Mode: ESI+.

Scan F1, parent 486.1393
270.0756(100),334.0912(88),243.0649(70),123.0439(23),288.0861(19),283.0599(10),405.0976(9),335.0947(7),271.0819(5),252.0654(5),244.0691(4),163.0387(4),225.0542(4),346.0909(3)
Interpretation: Ion C24H24NO10+, likely [M+H]+ of C24H23NO10; structure open. Confidence 0.87. Retention time: 2.8 min.
Fragment ions: 123.0439 C7H7O2+ | 243.0649 C14H11O4+ | 252.0654 C15H10NO3+ | 270.0756 C15H12NO4+ | 283.0599 C16H11O5+ | 288.0861 C15H14NO5+ | 334.0912 C16H16NO7+ | 405.0976 C23H17O7+

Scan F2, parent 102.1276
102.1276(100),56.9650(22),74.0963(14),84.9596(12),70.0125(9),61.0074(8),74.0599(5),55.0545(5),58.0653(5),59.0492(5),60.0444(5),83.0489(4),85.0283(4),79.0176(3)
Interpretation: Ion formula C6H16N+; adduct and structure open. Retention time: 2.8 min.

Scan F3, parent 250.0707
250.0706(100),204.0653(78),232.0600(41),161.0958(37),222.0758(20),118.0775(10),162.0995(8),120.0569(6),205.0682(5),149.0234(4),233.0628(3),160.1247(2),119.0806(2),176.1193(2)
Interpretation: Ion C12H12NO5+, likely [M+H]+ of C12H11NO5; structure open. Confidence 0.87. Retention time: 2.8 min.
Fragment ions: 118.0775 C9H10+• | 149.0234 C8H5O3+ | 204.0653 C11H10NO3+ | 222.0758 C11H12NO4+ | 232.0600 C12H10NO4+ | 250.0706 C12H12NO5+ precursor

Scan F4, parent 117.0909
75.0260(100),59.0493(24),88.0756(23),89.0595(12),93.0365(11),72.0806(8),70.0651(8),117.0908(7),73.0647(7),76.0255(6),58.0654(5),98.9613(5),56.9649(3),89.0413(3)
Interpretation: Ion formula C6H13O2+; adduct and structure open. Another ion of the same compound would help confirm this. Much of the strong signal is not assigned to this ion. Retention time: 2.8 min.

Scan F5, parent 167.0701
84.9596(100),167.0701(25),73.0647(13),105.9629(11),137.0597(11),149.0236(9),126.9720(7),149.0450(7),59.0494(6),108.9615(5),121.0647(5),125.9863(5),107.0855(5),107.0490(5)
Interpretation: Ion C9H11O3+, likely [M+H]+ of C9H10O3; structure open. Much of the strong signal is not assigned to this ion. Retention time: 2.8 min.

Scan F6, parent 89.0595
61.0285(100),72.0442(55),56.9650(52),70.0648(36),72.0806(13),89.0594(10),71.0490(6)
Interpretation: Losses from the precursor: C2H4 to 61.0285. Low-mass fragments fit 71.0490 C4H7O+, 61.0285 C2H5O2+. Formula: undetermined. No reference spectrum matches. Retention time: 2.9 min.

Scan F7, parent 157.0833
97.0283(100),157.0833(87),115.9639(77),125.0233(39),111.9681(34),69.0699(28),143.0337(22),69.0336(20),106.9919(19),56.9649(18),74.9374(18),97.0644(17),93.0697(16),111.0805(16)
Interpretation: Best ion formula, uncertain: C6H14NaO3+. A better scan would help confirm this. Much of the strong signal is not assigned to this ion. Retention time: 2.9 min.

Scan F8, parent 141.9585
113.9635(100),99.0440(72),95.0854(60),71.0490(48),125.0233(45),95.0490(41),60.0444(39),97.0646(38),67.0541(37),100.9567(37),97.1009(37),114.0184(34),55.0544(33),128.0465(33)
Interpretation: Likely iron adduct ion: FeC3H4NO2+. Confidence 0.97. Retention time: 2.9 min.

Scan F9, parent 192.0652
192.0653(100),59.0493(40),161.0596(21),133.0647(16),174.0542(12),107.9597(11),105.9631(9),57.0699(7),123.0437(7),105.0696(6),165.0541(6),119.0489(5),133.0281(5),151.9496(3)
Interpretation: Best ion formula, uncertain: C10H10NO3+. Retention time: 2.9 min.

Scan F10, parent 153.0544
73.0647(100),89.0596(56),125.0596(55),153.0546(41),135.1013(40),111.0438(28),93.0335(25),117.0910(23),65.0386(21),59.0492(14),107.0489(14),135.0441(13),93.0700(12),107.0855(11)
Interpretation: Ion formula C8H9O3+; adduct and structure open. Retention time: 2.9 min.

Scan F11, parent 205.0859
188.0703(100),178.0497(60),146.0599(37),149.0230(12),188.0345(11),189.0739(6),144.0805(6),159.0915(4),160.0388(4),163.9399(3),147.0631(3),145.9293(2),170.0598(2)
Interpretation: Ion formula C12H13O3+; adduct and structure open. A better scan would help confirm this. Much of the strong signal is not assigned to this ion. Retention time: 2.9 min.

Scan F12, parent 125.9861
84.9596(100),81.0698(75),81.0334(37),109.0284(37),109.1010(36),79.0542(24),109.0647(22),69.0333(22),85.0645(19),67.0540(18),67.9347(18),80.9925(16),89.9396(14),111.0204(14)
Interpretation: Formula: undetermined. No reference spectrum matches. Retention time: 2.9 min.

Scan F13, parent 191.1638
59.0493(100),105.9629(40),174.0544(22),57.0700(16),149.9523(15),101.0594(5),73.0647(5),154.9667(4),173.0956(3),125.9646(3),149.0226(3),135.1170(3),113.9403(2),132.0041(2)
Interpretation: Ion C10H23O3+, likely [M+H]+ of C10H22O3; structure open. Likely class: Organooxygen compounds. Confidence 0.80. Retention time: 2.9 min.
Fragment ions: 57.0700 C4H9+ | 59.0493 C3H7O+ | 73.0647 C4H9O+ | 101.0594 C5H9O2+
Chance of each structure for C10H22O3 [M+H]+: 1-(1-butoxypropan-2-yloxy)propan-2-ol, CCCCOCC(C)OCC(C)O: 0.18 | 2-(2-butoxypropoxy)propan-1-ol, CCCCOC(C)COC(C)CO: 0.05 | other: 0.77

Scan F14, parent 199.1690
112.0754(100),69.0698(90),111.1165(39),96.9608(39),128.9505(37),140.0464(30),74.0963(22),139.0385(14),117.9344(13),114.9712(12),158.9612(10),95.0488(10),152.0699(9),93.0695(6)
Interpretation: Ion C12H23O2+, likely [M+H]+ of C12H22O2; structure open. Much of the strong signal is not assigned to this ion. Retention time: 2.9 min.

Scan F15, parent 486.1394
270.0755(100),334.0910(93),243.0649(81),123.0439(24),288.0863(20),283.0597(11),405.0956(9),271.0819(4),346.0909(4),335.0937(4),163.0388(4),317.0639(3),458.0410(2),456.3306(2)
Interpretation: Ion C24H24NO10+, likely [M+H]+ of C24H23NO10; structure open. Confidence 0.87. Retention time: 2.9 min.
Fragment ions: 123.0439 C7H7O2+ | 243.0649 C14H11O4+ | 270.0755 C15H12NO4+ | 283.0597 C16H11O5+ | 288.0863 C15H14NO5+ | 334.0910 C16H16NO7+ | 405.0956 C23H17O7+

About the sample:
Organisms in the study include: Aspergillaceae sp., Meruliaceae sp.
MS platform: Q Exactive Plus
Study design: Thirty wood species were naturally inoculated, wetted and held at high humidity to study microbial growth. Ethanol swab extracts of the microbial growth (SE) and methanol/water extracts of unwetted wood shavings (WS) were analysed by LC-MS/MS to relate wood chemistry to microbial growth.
Sample: material: unwetted wood shavings; extract: 50/50 methanol/water
Study: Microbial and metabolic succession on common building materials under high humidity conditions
